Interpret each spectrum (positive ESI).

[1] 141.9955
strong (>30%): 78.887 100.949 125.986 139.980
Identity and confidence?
Likely inorganic or metal-containing ion. Retention time: 0.7 min.

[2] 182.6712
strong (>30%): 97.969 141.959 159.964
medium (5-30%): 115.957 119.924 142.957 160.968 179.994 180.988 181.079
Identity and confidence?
Likely inorganic or metal-containing ion. Retention time: 1.4 min.

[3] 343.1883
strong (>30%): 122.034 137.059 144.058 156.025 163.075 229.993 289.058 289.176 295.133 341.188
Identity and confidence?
Assigned ions: 295.133 C19H19O3+, 163.075 C10H11O2+, 137.059 C8H9O2+. Best ion formula, uncertain: C21H27O4+. Some main peaks are unassigned, so the spectrum may be mixed. Retention time: 3.3 min.

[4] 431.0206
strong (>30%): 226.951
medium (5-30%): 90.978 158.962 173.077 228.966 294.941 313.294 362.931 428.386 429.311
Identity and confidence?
Likely inorganic or metal-containing ion. A better scan would help confirm this. Retention time: 9.1 min.

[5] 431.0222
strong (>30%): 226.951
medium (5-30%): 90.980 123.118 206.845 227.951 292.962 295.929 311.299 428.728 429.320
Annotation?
Likely inorganic or metal-containing ion. Retention time: 9.1 min.

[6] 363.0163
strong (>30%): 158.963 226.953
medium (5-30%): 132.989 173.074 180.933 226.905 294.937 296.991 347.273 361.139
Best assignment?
Likely inorganic or metal-containing ion. Retention time: 9.1 min.

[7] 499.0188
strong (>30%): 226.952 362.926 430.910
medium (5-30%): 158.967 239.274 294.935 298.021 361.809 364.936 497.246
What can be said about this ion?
Likely inorganic or metal-containing ion. Retention time: 10.0 min.

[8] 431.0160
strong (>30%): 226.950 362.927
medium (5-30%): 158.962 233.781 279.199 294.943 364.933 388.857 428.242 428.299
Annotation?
Likely inorganic or metal-containing ion. Retention time: 10.0 min.

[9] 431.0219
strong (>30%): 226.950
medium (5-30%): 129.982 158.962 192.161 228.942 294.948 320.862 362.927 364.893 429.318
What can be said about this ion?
Likely inorganic or metal-containing ion. Retention time: 10.0 min.

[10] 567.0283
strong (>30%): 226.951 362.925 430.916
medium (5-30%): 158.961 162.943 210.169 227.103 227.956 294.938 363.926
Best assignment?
Likely inorganic or metal-containing ion. Retention time: 10.1 min.

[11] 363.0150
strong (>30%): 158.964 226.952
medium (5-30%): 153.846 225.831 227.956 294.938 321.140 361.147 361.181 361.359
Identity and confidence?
Likely inorganic or metal-containing ion. Retention time: 10.1 min.

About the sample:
Organism listed for the study: Homo sapiens
Mass spectrometer: maXis
Title: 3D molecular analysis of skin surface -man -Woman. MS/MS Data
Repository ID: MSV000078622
